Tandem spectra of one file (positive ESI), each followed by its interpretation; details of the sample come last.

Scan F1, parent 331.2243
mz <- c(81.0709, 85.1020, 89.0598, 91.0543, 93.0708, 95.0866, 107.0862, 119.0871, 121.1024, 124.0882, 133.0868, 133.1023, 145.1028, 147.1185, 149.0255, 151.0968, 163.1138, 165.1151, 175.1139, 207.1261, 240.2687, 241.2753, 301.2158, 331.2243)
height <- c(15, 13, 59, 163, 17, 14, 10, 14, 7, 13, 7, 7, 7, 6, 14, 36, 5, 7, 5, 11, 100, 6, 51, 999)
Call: Tentatively the lipid FA 18:3;O methyl ester (C19H32O3, [M+Na]+). Another ion of the same compound would help confirm this. Retention time: 5.6 min.
Peaks: 81.0709 = C6H9+ | 85.1020 = C6H13+ | 91.0543 = C7H7+ | 93.0708 = C7H9+ | 107.0862 = C8H11+ | 133.1023 = C10H13+ | 301.2158 = C18H30NaO2+ (CH2O lost) | 331.2243 = C19H32NaO3+ precursor

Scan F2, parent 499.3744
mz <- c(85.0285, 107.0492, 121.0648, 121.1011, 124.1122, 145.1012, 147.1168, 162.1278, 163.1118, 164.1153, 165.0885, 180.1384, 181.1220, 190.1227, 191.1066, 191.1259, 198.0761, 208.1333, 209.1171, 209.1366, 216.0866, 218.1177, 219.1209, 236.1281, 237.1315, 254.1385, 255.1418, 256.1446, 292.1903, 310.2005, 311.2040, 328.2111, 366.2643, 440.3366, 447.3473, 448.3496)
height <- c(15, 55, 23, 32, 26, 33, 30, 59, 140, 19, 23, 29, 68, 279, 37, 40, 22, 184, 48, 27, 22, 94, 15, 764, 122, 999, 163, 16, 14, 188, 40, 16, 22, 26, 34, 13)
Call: Tentative composition C27H51N2O6+. Retention time: 5.7 min.
Peaks: 107.0492 = C7H7O+ | 162.1278 = C11H16N+ | 163.1118 = C11H15O+ | 181.1220 = C11H17O2+ | 190.1227 = C12H16NO+ | 208.1333 = C12H18NO2+ | 209.1171 = C12H17O3+ | 218.1177 = C13H16NO2+ | 236.1281 = C13H18NO3+ | 254.1385 = C13H20NO4+ | 310.2005 = C17H28NO4+

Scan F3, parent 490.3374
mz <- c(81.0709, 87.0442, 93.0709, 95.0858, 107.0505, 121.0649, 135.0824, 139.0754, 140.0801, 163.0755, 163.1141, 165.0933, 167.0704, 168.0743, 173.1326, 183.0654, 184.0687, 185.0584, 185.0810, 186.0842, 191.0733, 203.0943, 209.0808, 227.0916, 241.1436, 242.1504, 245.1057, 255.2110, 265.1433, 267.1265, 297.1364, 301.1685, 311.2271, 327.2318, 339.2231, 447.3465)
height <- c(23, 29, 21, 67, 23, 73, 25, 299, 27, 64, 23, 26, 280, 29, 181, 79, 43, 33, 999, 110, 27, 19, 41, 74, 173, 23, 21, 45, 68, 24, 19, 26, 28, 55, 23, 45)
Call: C25H48NO8+; most likely C25H44O8 as [M+NH4]+. No structure assigned. Retention time: 5.6 min.
Peaks: 95.0858 = C7H11+ | 121.0649 = C8H9O+ | 139.0754 = C8H11O2+ | 163.0755 = C10H11O2+ | 167.0704 = C9H11O3+ | 173.1326 = C13H17+ | 183.0654 = C9H11O4+ | 185.0810 = C9H13O4+ | 209.0808 = C11H13O4+ | 227.0916 = C11H15O5+ | 241.1436 = C13H21O4+ | 255.2110 = C19H27+ | 265.1433 = C15H21O4+ | 327.2318 = C22H31O2+

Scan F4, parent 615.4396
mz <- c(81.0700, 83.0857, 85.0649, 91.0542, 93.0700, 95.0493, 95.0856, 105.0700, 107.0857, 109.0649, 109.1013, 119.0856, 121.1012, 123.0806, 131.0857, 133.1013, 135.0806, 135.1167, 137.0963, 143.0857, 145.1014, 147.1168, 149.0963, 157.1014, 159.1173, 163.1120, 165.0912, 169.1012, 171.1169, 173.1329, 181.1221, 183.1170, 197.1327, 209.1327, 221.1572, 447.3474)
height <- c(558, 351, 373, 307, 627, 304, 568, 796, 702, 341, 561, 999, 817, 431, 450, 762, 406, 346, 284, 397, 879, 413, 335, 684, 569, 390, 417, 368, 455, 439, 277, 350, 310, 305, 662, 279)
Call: Tentative composition C41H59O4+. Retention time: 5.7 min.
Peaks: 81.0700 = C6H9+ | 83.0857 = C6H11+ | 85.0649 = C5H9O+ | 91.0542 = C7H7+ | 93.0700 = C7H9+ | 95.0493 = C6H7O+ | 95.0856 = C7H11+ | 105.0700 = C8H9+ | 107.0857 = C8H11+ | 109.0649 = C7H9O+ | 109.1013 = C8H13+ | 119.0856 = C9H11+ | 121.1012 = C9H13+ | 123.0806 = C8H11O+ | 131.0857 = C10H11+ | 133.1013 = C10H13+ | 135.0806 = C9H11O+ | 135.1167 = C10H15+ | 137.0963 = C9H13O+ | 143.0857 = C11H11+ | 145.1014 = C11H13+ | 147.1168 = C11H15+ | 149.0963 = C10H13O+ | 157.1014 = C12H13+ | 159.1173 = C12H15+ | 163.1120 = C11H15O+ | 165.0912 = C10H13O2+ | 169.1012 = C13H13+ | 171.1169 = C13H15+ | 173.1329 = C13H17+ | 181.1221 = C11H17O2+ | 183.1170 = C14H15+ | 197.1327 = C15H17+ | 209.1327 = C16H17+ | 447.3474 = C28H47O4+

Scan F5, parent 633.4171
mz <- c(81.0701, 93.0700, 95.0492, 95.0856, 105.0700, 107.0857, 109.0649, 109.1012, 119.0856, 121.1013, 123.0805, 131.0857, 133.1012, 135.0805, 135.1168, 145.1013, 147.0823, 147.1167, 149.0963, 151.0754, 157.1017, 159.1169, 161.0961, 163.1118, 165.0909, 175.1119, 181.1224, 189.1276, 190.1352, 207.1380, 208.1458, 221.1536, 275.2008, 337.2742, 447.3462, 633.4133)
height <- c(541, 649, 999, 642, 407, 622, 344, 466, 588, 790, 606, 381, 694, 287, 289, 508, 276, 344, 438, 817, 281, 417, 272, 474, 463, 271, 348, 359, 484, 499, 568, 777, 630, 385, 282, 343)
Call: C31H62NaO11+; most likely C31H62O11 as [M+Na]+. No structure assigned. Another ion of the same compound would help confirm this. Retention time: 5.6 min.
Peaks: 81.0701 = C6H9+ | 93.0700 = C7H9+ | 95.0492 = C6H7O+ | 95.0856 = C7H11+ | 105.0700 = C8H9+ | 107.0857 = C8H11+ | 109.0649 = C7H9O+ | 109.1012 = C8H13+ | 119.0856 = C9H11+ | 121.1013 = C9H13+ | 123.0805 = C8H11O+ | 131.0857 = C10H11+ | 133.1012 = C10H13+ | 135.0805 = C9H11O+ | 135.1168 = C10H15+ | 145.1013 = C11H13+ | 147.1167 = C11H15+ | 149.0963 = C10H13O+ | 151.0754 = C9H11O2+ | 157.1017 = C12H13+ | 159.1169 = C12H15+ | 161.0961 = C11H13O+ | 163.1118 = C11H15O+ | 165.0909 = C10H13O2+ | 175.1119 = C12H15O+ | 181.1224 = C11H17O2+ | 189.1276 = C13H17O+ | 190.1352 = C13H18O+• | 207.1380 = C13H19O2+ | 208.1458 = C13H20O2+• | 221.1536 = C14H21O2+ | 275.2008 = C18H27O2+ | 337.2742 = C21H37O3+ | 447.3462 = C28H47O4+ | 633.4133 = C31H62NaO11+ precursor

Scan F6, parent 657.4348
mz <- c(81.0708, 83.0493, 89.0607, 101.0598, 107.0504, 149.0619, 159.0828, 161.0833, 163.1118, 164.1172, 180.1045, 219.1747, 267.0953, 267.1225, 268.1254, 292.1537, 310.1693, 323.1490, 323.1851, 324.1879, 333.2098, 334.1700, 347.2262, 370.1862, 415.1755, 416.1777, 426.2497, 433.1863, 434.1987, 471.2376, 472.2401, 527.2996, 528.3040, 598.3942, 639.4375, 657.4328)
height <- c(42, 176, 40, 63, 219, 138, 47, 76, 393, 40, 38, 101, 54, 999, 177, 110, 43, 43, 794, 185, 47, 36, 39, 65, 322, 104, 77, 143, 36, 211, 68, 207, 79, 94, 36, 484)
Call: [M+H]+ of C39H60O8; best candidate, uncertain: CC(C)(C)c1cc(CCC(=O)OCC(CO)(CO)COC(=O)CCc2cc(C(C)(C)C)c(O)c(C(C)(C)C)c2)cc(C(C)(C)C)c1O. Class: Benzene and substituted derivatives. Retention time: 5.6 min.
Possible structures for C39H60O8 [M+H]+ (probability): CC(C)(C)c1cc(CCC(=O)OCC(CO)(CO)COC(=O)CCc2cc(C(C)(C)C)c(O)c(C(C)(C)C)c2)cc(C(C)(C)C)c1O, p=62% | CC(C)(C)c1cc(CCC(=O)OCC(C)(COC(=O)CCc2cc(C(C)(C)C)c(O)c(C(C)(C)C)c2)C(O)O)cc(C(C)(C)C)c1O, p=7% | not listed, p=31%
Peaks: 81.0708 = C6H9+ | 83.0493 = C5H7O+ | 101.0598 = C5H9O2+ | 163.1118 = C11H15O+ | 219.1747 = C15H23O+ | 267.1225 = C14H19O5+ | 323.1490 = C17H23O6+ | 323.1851 = C18H27O5+ | 415.1755 = C23H27O7+ | 433.1863 = C23H29O8+ | 471.2376 = C27H35O7+ | 527.2996 = C31H43O7+ | 657.4328 = C39H61O8+ precursor

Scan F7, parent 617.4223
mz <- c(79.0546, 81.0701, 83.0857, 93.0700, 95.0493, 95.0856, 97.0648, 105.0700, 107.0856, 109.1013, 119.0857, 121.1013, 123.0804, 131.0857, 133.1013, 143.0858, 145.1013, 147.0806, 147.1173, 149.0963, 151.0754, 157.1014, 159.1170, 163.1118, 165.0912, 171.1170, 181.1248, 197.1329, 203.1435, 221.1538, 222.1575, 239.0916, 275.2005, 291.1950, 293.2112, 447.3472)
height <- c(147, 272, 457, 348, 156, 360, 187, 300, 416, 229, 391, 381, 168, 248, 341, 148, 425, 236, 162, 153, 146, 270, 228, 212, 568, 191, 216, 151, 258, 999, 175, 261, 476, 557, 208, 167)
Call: C40H57O5+; most likely C40H56O5 as [M+H]+. No structure assigned. A better scan would help confirm this. Retention time: 5.6 min.
Peaks: 79.0546 = C6H7+ | 81.0701 = C6H9+ | 83.0857 = C6H11+ | 93.0700 = C7H9+ | 95.0493 = C6H7O+ | 95.0856 = C7H11+ | 97.0648 = C6H9O+ | 105.0700 = C8H9+ | 107.0856 = C8H11+ | 109.1013 = C8H13+ | 119.0857 = C9H11+ | 121.1013 = C9H13+ | 123.0804 = C8H11O+ | 131.0857 = C10H11+ | 133.1013 = C10H13+ | 143.0858 = C11H11+ | 145.1013 = C11H13+ | 147.0806 = C10H11O+ | 147.1173 = C11H15+ | 149.0963 = C10H13O+ | 151.0754 = C9H11O2+ | 157.1014 = C12H13+ | 159.1170 = C12H15+ | 163.1118 = C11H15O+ | 165.0912 = C10H13O2+ | 171.1170 = C13H15+ | 197.1329 = C15H17+ | 203.1435 = C14H19O+ | 221.1538 = C14H21O2+ | 239.0916 = C12H15O5+ | 275.2005 = C18H27O2+ | 291.1950 = C18H27O3+ | 293.2112 = C18H29O3+ | 447.3472 = C28H47O4+

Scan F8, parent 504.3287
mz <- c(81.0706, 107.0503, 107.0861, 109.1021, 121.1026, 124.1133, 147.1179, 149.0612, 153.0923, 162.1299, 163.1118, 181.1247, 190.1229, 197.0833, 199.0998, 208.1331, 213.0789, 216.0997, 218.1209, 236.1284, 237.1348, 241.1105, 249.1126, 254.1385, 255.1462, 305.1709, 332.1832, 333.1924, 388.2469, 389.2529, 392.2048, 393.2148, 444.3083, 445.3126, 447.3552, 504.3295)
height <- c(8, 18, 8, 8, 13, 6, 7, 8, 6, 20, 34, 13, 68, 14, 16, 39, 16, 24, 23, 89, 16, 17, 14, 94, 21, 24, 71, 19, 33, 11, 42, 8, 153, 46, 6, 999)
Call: Tentative composition C27H47NNaO6+. Retention time: 5.7 min.
Peaks: 81.0706 = C6H9+ | 107.0861 = C8H11+ | 109.1021 = C8H13+ | 147.1179 = C11H15+ | 163.1118 = C11H15O+ | 190.1229 = C12H16NO+ | 199.0998 = C13H13NO+• | 208.1331 = C12H18NO2+ | 213.0789 = C13H11NO2+• | 216.0997 = C11H15NNaO2+ | 236.1284 = C13H18NO3+ | 237.1348 = C10H21O6+ | 241.1105 = C15H15NO2+• | 249.1126 = C14H17O4+ | 254.1385 = C13H20NO4+ | 255.1462 = C13H21NO4+• | 305.1709 = C16H26NaO4+ | 332.1832 = C17H27NNaO4+ | 333.1924 = C17H28NNaO4+• | 388.2469 = C21H35NNaO4+ | 392.2048 = C19H31NNaO6+ | 444.3083 = C25H43NNaO4+ (C2H4O2 lost) | 504.3295 = C27H47NNaO6+ precursor

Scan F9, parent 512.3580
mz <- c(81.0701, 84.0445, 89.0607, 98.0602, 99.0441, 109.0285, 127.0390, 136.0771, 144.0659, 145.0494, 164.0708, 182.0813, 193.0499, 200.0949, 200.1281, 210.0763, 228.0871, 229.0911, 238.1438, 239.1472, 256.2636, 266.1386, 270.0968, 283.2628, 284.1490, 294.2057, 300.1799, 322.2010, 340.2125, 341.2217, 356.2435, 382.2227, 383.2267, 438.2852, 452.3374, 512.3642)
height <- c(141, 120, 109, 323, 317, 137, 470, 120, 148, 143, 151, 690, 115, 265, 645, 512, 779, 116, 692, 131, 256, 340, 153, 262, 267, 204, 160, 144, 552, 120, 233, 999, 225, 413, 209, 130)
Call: Tentative composition C28H50NO7+. Retention time: 5.6 min.
Peaks: 81.0701 = C6H9+ | 84.0445 = C4H6NO+ | 98.0602 = C5H8NO+ | 99.0441 = C5H7O2+ | 109.0285 = C6H5O2+ | 127.0390 = C6H7O3+ | 144.0659 = C6H10NO3+ | 145.0494 = C6H9O4+ | 164.0708 = C9H10NO2+ | 182.0813 = C9H12NO3+ | 193.0499 = C10H9O4+ | 200.1281 = C10H18NO3+ | 210.0763 = C10H12NO4+ | 228.0871 = C10H14NO5+ | 238.1438 = C13H20NO3+ | 256.2636 = C16H34NO+ | 266.1386 = C14H20NO4+ | 270.0968 = C12H16NO6+ | 283.2628 = C18H35O2+ | 284.1490 = C14H22NO5+ | 294.2057 = C17H28NO3+ | 300.1799 = C15H26NO5+ | 322.2010 = C18H28NO4+ | 340.2125 = C18H30NO5+ | 341.2217 = C18H31NO5+• | 356.2435 = C19H34NO5+ | 382.2227 = C20H32NO6+ | 438.2852 = C24H40NO6+ (C4H10O lost) | 452.3374 = C26H46NO5+ (C2H4O2 lost) | 512.3642 = C28H50NO7+ precursor

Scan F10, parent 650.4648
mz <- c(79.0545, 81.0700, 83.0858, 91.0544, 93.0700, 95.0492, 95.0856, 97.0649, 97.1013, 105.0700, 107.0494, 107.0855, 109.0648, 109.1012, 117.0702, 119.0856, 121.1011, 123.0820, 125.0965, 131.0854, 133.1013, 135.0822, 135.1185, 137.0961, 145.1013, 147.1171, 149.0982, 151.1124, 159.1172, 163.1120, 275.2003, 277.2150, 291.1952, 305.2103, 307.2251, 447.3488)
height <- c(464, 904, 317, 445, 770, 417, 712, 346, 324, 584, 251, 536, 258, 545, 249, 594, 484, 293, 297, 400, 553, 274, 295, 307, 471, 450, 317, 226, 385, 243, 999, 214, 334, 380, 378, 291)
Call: Tentative composition C37H64NO8+. Retention time: 5.7 min.
Peaks: 79.0545 = C6H7+ | 81.0700 = C6H9+ | 83.0858 = C6H11+ | 91.0544 = C7H7+ | 93.0700 = C7H9+ | 95.0492 = C6H7O+ | 95.0856 = C7H11+ | 97.0649 = C6H9O+ | 97.1013 = C7H13+ | 105.0700 = C8H9+ | 107.0494 = C7H7O+ | 107.0855 = C8H11+ | 109.0648 = C7H9O+ | 109.1012 = C8H13+ | 117.0702 = C9H9+ | 119.0856 = C9H11+ | 121.1011 = C9H13+ | 125.0965 = C8H13O+ | 131.0854 = C10H11+ | 133.1013 = C10H13+ | 137.0961 = C9H13O+ | 145.1013 = C11H13+ | 147.1171 = C11H15+ | 151.1124 = C10H15O+ | 159.1172 = C12H15+ | 163.1120 = C11H15O+ | 275.2003 = C18H27O2+ | 277.2150 = C18H29O2+ | 291.1952 = C18H27O3+ | 305.2103 = C19H29O3+ | 307.2251 = C19H31O3+ | 447.3488 = C28H47O4+

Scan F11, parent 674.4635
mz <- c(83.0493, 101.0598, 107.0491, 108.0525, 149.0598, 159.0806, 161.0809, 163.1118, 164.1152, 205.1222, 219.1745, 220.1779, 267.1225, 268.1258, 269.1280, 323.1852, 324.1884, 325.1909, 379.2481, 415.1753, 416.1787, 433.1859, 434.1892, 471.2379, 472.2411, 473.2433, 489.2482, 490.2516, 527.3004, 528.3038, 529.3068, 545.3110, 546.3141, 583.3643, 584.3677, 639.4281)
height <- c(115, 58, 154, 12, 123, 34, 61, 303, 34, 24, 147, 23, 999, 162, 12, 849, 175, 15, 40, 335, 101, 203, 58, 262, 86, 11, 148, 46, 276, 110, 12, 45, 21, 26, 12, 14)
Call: [M+NH4]+ of C39H60O8, probably CC(C)(C)c1cc(CCC(=O)OCC(CO)(CO)COC(=O)CCc2cc(C(C)(C)C)c(O)c(C(C)(C)C)c2)cc(C(C)(C)C)c1O. Retention time: 5.6 min.
Possible structures for C39H60O8 [M+NH4]+ (probability): CC(C)(C)c1cc(CCC(=O)OCC(CO)(CO)COC(=O)CCc2cc(C(C)(C)C)c(O)c(C(C)(C)C)c2)cc(C(C)(C)C)c1O, p=76% | not listed, p=24%
Peaks: 83.0493 = C5H7O+ | 101.0598 = C5H9O2+ | 107.0491 = C7H7O+ hydroxybenzyl | 149.0598 = C9H9O2+ | 161.0809 = C7H13O4+ | 163.1118 = C11H15O+ | 219.1745 = C15H23O+ (*Cc1cc(C(C)(C)C)c(O)c(C(C)(C)C)c1) | 267.1225 = C14H19O5+ | 323.1852 = C18H27O5+ | 379.2481 = C22H35O5+ | 433.1859 = C23H29O8+ | 489.2482 = C27H37O8+ | 545.3110 = C31H45O8+

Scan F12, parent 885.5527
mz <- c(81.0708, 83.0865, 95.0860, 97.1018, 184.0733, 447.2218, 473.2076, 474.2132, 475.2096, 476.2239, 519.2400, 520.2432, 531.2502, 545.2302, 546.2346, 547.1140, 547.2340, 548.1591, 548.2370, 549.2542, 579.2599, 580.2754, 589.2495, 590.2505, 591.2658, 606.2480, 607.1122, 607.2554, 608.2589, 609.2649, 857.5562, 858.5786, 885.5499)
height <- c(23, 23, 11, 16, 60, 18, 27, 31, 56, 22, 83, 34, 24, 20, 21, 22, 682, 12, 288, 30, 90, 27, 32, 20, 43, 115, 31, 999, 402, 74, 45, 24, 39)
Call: C55H73N4O6+; most likely C55H72N4O6 as [M+H]+. No structure assigned. Class: Tetrapyrroles and derivatives. Retention time: 5.6 min.
Possible structures for C55H72N4O6 [M+H]+ (probability): C=CC1=C(C)C2=NC1=CC1=NC(=C(CC)C1=CO)C=c1[nH]c3c(c1C)C(=O)C(C(=O)OC)C=3C1=NC(=C2)C(C)C1CCC(=O)OCC=C(C)CCCC(C)CCCC(C)CCCC(C)C, p=30% | C=CC1=C(C)C2=NC1=CC1=NC(=CC3=NC4=C(C5=NC(=C2)C(C)C5CCC(=O)OCC=C(C)CCCC(C)CCCC(C)CCCC(C)C)C(O)(C(=O)OC)C(=O)C4=C3C)C(CC)=C1C, p=7% | C=CC1=C2C=C3N=C(C=c4[nH]c5c(c4C)C(=O)C(C(=O)OC)C=5C4=NC(=CC(=N2)C1=CO)C(C)C4CCC(=O)OCC=C(C)CCCC(C)CCCC(C)CCCC(C)C)C(CC)=C3C, p=4% | not listed, p=59%
Peaks: 475.2096 = C29H31O6+ | 519.2400 = C32H31N4O3+ | 547.2340 = C33H31N4O4+ | 579.2599 = C34H35N4O5+ | 606.2480 = C35H34N4O6+• | 607.2554 = C35H35N4O6+ | 857.5562 = C54H73N4O5+ (CO lost) | 885.5499 = C55H73N4O6+ precursor

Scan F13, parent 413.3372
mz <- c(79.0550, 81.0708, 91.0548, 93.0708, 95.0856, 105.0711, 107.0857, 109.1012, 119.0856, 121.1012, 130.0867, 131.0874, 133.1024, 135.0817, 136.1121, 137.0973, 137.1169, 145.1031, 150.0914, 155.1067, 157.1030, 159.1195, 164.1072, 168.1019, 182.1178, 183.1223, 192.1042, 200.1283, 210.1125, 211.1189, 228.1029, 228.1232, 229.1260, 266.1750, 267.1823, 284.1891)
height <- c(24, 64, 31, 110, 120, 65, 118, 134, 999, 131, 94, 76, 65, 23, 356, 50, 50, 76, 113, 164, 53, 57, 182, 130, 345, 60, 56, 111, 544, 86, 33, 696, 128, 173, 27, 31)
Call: Tentative composition C23H45N2O4+. Retention time: 5.7 min.
Peaks: 81.0708 = C6H9+ | 93.0708 = C7H9+ | 95.0856 = C7H11+ | 107.0857 = C8H11+ | 109.1012 = C8H13+ | 119.0856 = C9H11+ | 121.1012 = C9H13+ | 130.0867 = C6H12NO2+ | 136.1121 = C9H14N+ | 150.0914 = C9H12NO+ | 155.1067 = C9H15O2+ | 164.1072 = C10H14NO+ | 168.1019 = C9H14NO2+ | 182.1178 = C10H16NO2+ | 200.1283 = C10H18NO3+ | 210.1125 = C11H16NO3+ | 228.1232 = C11H18NO4+

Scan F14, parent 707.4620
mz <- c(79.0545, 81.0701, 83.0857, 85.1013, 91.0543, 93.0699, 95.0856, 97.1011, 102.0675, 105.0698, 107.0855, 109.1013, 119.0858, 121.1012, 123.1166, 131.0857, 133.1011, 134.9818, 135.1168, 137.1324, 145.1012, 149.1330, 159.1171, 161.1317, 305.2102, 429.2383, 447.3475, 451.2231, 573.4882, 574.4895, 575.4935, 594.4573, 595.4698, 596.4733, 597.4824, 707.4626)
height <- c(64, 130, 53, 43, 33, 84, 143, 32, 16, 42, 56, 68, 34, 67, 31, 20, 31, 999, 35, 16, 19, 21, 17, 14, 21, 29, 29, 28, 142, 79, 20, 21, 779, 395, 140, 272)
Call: Tentative composition C38H69NaO8P+. A better scan would help confirm this. Retention time: 5.6 min.
Possible structures for C38H69O8P [M+Na]+ (probability): CCC=CCC=CCC=CCCCCCCCC(=O)OC(COC(=O)CCCCCCCCCCCCCCC)COP(=O)(O)OC, p=11% | CCCC=CCC=CCCCCCCCC(=O)OC(COC(=O)CCCCCCCC=CCCCCCCCC)COP(=O)(O)OC, p=4% | CCC=CCC=CCC=CCCCCCCCCCC(=O)OC(COC(=O)CCCCCCCCCCCCC)COP(=O)(O)OC, p=4% | not listed, p=81%
Peaks: 79.0545 = C6H7+ | 81.0701 = C6H9+ | 83.0857 = C6H11+ | 85.1013 = C6H13+ | 93.0699 = C7H9+ | 95.0856 = C7H11+ | 105.0698 = C8H9+ | 107.0855 = C8H11+ | 109.1013 = C8H13+ | 121.1012 = C9H13+ | 134.9818 = CH5NaO4P+ | 597.4824 = C37H66NaO4+ | 707.4626 = C38H69NaO8P+ precursor

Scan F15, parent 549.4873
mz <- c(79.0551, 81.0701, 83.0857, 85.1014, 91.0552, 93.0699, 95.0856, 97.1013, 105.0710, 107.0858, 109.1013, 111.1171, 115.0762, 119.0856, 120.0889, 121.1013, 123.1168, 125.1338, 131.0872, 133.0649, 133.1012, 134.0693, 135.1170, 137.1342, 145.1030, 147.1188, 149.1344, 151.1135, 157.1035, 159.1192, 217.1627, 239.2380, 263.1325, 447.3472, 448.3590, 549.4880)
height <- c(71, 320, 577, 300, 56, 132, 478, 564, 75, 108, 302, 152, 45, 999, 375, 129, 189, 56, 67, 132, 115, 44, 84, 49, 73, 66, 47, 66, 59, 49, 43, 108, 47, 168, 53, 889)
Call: Tentative composition C35H65O4+. Retention time: 5.6 min.
Peaks: 79.0551 = C6H7+ | 81.0701 = C6H9+ | 83.0857 = C6H11+ | 85.1014 = C6H13+ | 91.0552 = C7H7+ | 93.0699 = C7H9+ | 95.0856 = C7H11+ | 97.1013 = C7H13+ | 107.0858 = C8H11+ | 109.1013 = C8H13+ | 111.1171 = C8H15+ | 115.0762 = C6H11O2+ | 119.0856 = C9H11+ | 121.1013 = C9H13+ | 123.1168 = C9H15+ | 133.0649 = C9H9O+ | 133.1012 = C10H13+ | 135.1170 = C10H15+ | 239.2380 = C16H31O+ | 549.4880 = C35H65O4+ precursor

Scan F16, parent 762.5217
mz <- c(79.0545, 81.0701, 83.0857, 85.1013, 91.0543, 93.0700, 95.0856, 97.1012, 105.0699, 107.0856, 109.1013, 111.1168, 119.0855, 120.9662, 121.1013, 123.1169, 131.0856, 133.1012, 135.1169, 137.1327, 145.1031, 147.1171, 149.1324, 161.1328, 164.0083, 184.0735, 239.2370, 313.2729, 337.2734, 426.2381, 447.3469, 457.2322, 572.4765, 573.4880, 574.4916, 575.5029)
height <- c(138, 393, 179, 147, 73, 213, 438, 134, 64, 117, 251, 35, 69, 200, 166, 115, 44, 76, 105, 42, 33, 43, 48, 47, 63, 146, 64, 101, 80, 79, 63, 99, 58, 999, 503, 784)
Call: Fragments with one fitting formula: 135.1169 C10H15+, 133.1012 C10H13+, 123.1169 C9H15+, 121.1013 C9H13+, 119.0855 C9H11+, 109.1013 C8H13+, 107.0856 C8H11+, 105.0699 C8H9+, 97.1012 C7H13+, 95.0856 C7H11+, 93.0700 C7H9+, 91.0543 C7H7+, 85.1013 C6H13+, 83.0857 C6H11+, 81.0701 C6H9+, 79.0545 C6H7+. Retention time: 5.6 min.

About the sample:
Species: Zea mays
Mass spectrometer: Q-Exactive
Preparation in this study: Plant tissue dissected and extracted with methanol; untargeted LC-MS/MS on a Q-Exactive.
Extract: methanol
Material: corn plant tissue
Treatment: untreated control
Data set: Corn-Bacillus Interaction V
